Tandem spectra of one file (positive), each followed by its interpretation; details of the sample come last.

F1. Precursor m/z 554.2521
dominant [>50%]: 554.2515 [precursor],318.0630 [C12H16NO7S+]
major [20-50%]: 392.1994 [C20H30N3O3S+],254.1030 [C15H14N2O2+•],156.0104 [C6H6NO2S+]
minor [5-20%]: 552.2330,434.2086 [C22H32N3O4S+],393.1982 [C24H29N2OS+],336.0744 [C12H18NO8S+],320.0618,319.0696 [C12H17NO7S+•],308.1461,300.1372,286.0917 [C12H16NO7+],270.0969 [C12H16NO6+],241.1016 [C7H17N2O7+],237.1945 [C14H25N2O+],219.1872 [C11H27N2S+],202.1572 [C14H20N+],164.1045,146.0960 [C10H12N+],124.0394 [C6H6NO2+],120.0813 [C8H10N+],108.0436 [C6H6NO+],100.1112 [C6H14N+],86.0963 [C5H12N+],84.0814 [C5H10N+]
trace [<5%]: 134.0951 [C9H12N+]
Which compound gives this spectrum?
C26H40N3O8S+; most likely C26H39N3O8S as [M+H]+. No structure assigned. Eluted at 3.4 min.
Chance of each structure for C26H39N3O8S [M+H]+: CC(C)CN(CC(O)C(N)Cc1ccccc1)S(=O)(=O)c1ccc(NC2OC(CO)C(O)C(O)C2O)cc1 (in silico), p=0.23; not listed, p=0.77

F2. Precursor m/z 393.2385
dominant [>50%]: 393.2435
major [20-50%]: 281.1842 [C15H25N2O3+],237.1958 [C14H25N2O+],120.0805 [C8H10N+],113.0590 [C6H9O2+],69.0332 [C4H5O+]
minor [5-20%]: 374.2394,304.0932,282.1919 [C15H26N2O3+•],263.1744 [C15H23N2O2+],250.1442,207.1110 [C11H15N2O2+],202.1576 [C14H20N+],154.1235,150.0549 [C8H8NO2+],146.0947,146.0590 [C9H8NO+],134.0955 [C9H12N+],131.0859 [C10H11+],130.0845,129.0688 [C10H9+],117.0694 [C9H9+],86.0951 [C5H12N+]
trace [<5%]: 313.1049,288.1681,180.0992,166.1220 [C10H16NO+],100.1102
Annotation?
[M+H]+ of C21H32N2O5; best candidate, uncertain: CC(C)CNCC(O)C(Cc1ccccc1)NC(=O)OC1COC2OCCC12. Eluted at 3.4 min.
Chance of each structure for C21H32N2O5 [M+H]+: CC(C)CNCC(O)C(Cc1ccccc1)NC(=O)OC1COC2OCCC12, p=0.53; not listed, p=0.47

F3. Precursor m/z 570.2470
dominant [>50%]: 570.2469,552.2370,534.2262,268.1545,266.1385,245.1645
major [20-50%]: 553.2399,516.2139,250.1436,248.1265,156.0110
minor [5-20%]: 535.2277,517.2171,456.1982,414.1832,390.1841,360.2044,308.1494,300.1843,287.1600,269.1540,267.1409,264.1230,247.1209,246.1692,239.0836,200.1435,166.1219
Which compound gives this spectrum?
Mass differences fit H2O to 552.2370, 2 H2O to 534.2262, 3 H2O to 516.2139, C6H12O6 to 390.1841. Tentative formulas, best first: C26H40N3O9S+ (92% of fragment height). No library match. Eluted at 3.4 min.

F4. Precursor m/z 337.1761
dominant [>50%]: 164.0704 [C9H10NO2+]
major [20-50%]: 154.1229 [C9H16NO+],136.0749 [C8H10NO+],124.0752 [C7H10NO+]
minor [5-20%]: 182.0806 [C9H12NO3+],165.0724
trace [<5%]: 306.1327,250.1452,177.1378,166.0850,138.0385,137.0793,126.0546,125.0797,119.0818,117.0689,84.0424
Which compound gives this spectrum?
Ion formula probably C17H25N2O5+. Eluted at 3.6 min.

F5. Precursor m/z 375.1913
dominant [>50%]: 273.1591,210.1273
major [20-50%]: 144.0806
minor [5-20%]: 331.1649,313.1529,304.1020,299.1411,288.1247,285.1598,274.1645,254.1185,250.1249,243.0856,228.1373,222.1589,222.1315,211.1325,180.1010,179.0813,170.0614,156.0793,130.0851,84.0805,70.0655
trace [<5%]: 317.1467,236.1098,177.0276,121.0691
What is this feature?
Low-mass fragments fit 144.0806 C10H10N+, 84.0805 C5H10N+, 70.0655 C4H8N+. Formula: undetermined. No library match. Eluted at 3.6 min.

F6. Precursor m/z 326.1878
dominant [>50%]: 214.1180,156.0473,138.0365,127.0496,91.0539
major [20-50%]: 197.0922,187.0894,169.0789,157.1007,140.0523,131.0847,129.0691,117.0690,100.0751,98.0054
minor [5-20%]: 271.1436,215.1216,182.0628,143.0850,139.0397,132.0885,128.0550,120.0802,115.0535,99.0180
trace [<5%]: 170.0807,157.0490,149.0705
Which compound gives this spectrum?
Low-mass fragments fit 157.1007 C12H13+, 143.0850 C11H11+, 131.0847 C10H11+, 129.0691 C10H9+, 127.0496 C5H7N2O2+, 120.0802 C8H10N+, 117.0690 C9H9+, 115.0535 C9H7+, 99.0180 C3H3N2O2+, 91.0539 C7H7+. Formula: undetermined. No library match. Eluted at 3.7 min.

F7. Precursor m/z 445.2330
dominant [>50%]: 267.1698 [C14H23N2O3+],250.1434 [C14H20NO3+],137.0594 [C8H9O2+]
minor [5-20%]: 445.2338 [precursor],268.1731,251.1468,179.0695 [C10H11O3+],72.0805 [C4H10N+]
trace [<5%]: 180.0743,138.0623
What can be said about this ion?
[M+H]+ of C24H32N2O6; best candidate, uncertain: JBIR-94, COc1cc(CCC(=O)NCCCCNC(=O)CCc2ccc(O)c(OC)c2)ccc1O. Eluted at 3.7 min.
Chance of each structure for C24H32N2O6 [M+H]+: JBIR-94, COc1cc(CCC(=O)NCCCCNC(=O)CCc2ccc(O)c(OC)c2)ccc1O, p=0.69; not listed, p=0.31

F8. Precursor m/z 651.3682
dominant [>50%]: 465.2856,448.2602
major [20-50%]: 649.2895,466.2881,449.2629,156.0117 [C6H6NO2S+]
minor [5-20%]: 651.3648 [precursor],482.2632,452.2521 [C26H34N3O4+],450.2655,447.2747,387.1923,377.2094,369.1773,361.1883,360.2024 [C18H26N5O3+],359.2001,341.1875,339.1721,311.1773,282.1340 [C15H16N5O+],275.1215 [C15H19N2OS+],264.1219,241.1024,214.1193,197.0933,180.1007 [C10H14NO2+],100.0745 [C5H10NO+]
Which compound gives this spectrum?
Tentatively CN(Cc1csc(C(C)(C)O)n1)C(=O)NC(CCN1CCOCC1)C(=O)NC(CCC(N)Cc1ccccc1)Cc1ccccc1 or a related isomer (C35H50N6O4S, [M+H]+). Eluted at 3.7 min.
Chance of each structure for C35H50N6O4S [M+H]+: CC(CO)c1nc(CN(C)C(=O)NC(CCN2CCOCC2)C(=O)NC(CCC(N)Cc2ccccc2)Cc2ccccc2)cs1, p=0.27; CN(Cc1csc(C(C)(C)O)n1)C(=O)NC(CCN1CCOCC1)C(=O)NC(CCC(N)Cc1ccccc1)Cc1ccccc1, p=0.07; not listed, p=0.66

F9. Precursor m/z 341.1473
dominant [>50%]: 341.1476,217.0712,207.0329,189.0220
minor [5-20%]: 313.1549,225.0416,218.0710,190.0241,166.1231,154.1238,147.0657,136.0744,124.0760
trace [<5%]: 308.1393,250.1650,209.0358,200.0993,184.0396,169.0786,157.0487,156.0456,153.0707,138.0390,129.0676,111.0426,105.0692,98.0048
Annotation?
Ion formula probably C17H22N2NaO4+. This scan alone may not settle the call. Eluted at 3.8 min.

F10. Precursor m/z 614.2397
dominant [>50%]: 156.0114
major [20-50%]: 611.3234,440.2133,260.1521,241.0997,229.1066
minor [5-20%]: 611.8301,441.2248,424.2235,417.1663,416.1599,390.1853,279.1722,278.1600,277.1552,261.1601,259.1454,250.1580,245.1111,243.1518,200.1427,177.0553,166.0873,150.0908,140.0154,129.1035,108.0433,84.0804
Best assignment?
Low-mass fragments fit 150.0908 C9H12NO+, 84.0804 C5H10N+. Formula: undetermined. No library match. Eluted at 3.8 min.

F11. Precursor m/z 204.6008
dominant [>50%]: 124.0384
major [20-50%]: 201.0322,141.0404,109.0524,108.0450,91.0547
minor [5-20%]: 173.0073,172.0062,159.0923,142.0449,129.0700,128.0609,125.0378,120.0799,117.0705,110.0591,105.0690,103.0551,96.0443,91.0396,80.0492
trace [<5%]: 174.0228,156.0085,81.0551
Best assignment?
Formula: undetermined. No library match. Eluted at 3.8 min.

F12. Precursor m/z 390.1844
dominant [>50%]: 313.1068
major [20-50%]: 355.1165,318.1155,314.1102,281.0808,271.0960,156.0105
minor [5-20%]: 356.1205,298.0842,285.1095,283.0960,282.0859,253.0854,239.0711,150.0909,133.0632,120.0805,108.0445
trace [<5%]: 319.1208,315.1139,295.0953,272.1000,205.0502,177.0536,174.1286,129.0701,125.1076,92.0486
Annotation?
Low-mass fragments fit 150.0909 C9H12NO+, 120.0805 C8H10N+, 108.0445 C6H6NO+. Formula: undetermined. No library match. Eluted at 3.8 min.

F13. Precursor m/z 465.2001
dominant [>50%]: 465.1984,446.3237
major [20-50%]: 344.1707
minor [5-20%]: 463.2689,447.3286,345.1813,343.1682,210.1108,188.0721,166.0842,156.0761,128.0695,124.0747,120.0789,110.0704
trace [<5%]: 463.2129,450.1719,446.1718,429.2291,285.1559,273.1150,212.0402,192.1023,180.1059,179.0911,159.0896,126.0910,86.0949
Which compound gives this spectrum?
Composition C24H30N2NaO6+; not identified further. Another ion of the same compound would help confirm this. Eluted at 3.9 min.

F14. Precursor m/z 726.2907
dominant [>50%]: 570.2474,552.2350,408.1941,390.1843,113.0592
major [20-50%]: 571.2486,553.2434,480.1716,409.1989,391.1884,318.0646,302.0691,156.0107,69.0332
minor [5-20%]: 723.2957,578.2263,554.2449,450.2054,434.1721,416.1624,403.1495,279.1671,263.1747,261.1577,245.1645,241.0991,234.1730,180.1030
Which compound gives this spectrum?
Low-mass fragments fit 69.0332 C4H5O+. Formula: undetermined. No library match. Eluted at 3.9 min.

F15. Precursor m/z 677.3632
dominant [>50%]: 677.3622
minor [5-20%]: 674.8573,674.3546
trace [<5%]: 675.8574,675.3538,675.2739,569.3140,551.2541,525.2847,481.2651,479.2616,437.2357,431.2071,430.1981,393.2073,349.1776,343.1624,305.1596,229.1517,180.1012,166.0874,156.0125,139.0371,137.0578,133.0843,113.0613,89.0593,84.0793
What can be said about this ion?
Low-mass fragments fit 89.0593 C4H9O2+. Formula: undetermined. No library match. Eluted at 3.9 min.

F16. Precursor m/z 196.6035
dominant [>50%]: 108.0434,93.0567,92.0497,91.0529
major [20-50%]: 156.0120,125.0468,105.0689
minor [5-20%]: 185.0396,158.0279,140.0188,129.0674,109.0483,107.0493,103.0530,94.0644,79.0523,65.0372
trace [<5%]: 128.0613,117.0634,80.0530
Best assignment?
Formula: undetermined. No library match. Eluted at 4.0 min.

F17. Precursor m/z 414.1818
dominant [>50%]: 414.1812 [precursor],294.1354
major [20-50%]: 232.0942 [C11H15NNaO3+]
minor [5-20%]: 397.1553 [C20H26N2NaO3S+ (loss of NH3)],343.1630,295.1447,291.1273 [C16H21NO2S+•],289.1197,287.1057 [C15H20NaO2S+],269.0892 [C13H14N2NaO3+],243.0869,241.0985,215.1156 [C11H16N2NaO+],172.0743 [C11H10NO+],124.0756 [C7H10NO+],120.0799 [C8H10N+],84.0801 [C5H10N+]
trace [<5%]: 294.0645,290.1061,275.1316,227.1132,209.1599,180.1022 [C10H14NO2+],177.0520 [C8H10NaO3+],169.0795 [C8H13N2S+],166.1222 [C10H16NO+],156.0458,110.0587 [C6H8NO+]
What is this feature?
C20H29N3NaO3S+; most likely C20H29N3O3S as [M+Na]+. No structure assigned. Another ion of the same compound would help confirm this. Eluted at 4.0 min.

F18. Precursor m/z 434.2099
dominant [>50%]: 198.0217 [C8H8NO3S+ (piece *S(=O)(=O)c1ccc(NC(C)=O)cc1)]
major [20-50%]: 134.0594 [C8H8NO+ (piece *c1ccc(NC(C)=O)cc1)]
minor [5-20%]: 434.2112 [precursor],283.1101 [C13H19N2O3S+ (piece *CN(CC(C)C)S(=O)(=O)c1ccc(NC(C)=O)cc1)],250.1436 [C14H20NO3+],202.1591 [C14H20N+],199.0247,162.0663 [C8H8N3O+],156.0111 [C6H6NO2S+],129.0702 [C10H9+],120.0808 [C8H10N+ (piece *C(N)Cc1ccccc1)],108.0438 [C6H6NO+]
trace [<5%]: 284.1133,200.1414,200.0183,166.1216,166.0861,164.1060,158.0957,154.1237,150.0541,146.0968 [C10H12N+],135.0631,124.0755,91.0533
What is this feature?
[M+H]+ of C22H31N3O4S, probably CC(=O)Nc1ccc(S(=O)(=O)N(CC(C)C)CC(O)C(N)Cc2ccccc2)cc1. Likely class: Benzene and substituted derivatives. Eluted at 4.0 min.
Chance of each structure for C22H31N3O4S [M+H]+: CC(=O)Nc1ccc(S(=O)(=O)N(CC(C)C)CC(O)C(N)Cc2ccccc2)cc1, p=0.76; not listed, p=0.24

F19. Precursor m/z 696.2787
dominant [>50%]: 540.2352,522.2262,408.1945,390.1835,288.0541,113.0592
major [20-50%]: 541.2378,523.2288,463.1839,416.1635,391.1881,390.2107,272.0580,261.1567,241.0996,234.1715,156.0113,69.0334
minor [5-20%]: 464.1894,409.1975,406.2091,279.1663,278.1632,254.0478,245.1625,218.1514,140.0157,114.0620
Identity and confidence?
Low-mass fragments fit 69.0334 C4H5O+. Formula: undetermined. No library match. Eluted at 4.1 min.

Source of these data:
Sample origin: Homo sapiens
MS platform: maXis
Preparation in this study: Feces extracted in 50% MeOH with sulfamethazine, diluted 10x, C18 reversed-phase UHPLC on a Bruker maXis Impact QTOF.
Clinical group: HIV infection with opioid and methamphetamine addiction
Material: feces
Treatment: no buffer
Extract: 50% methanol
Method: C18 RP-UHPLC, Bruker maXis Impact
Study: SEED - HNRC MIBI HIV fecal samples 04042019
Tags: CMI, SEED, HIV, fecal, Human
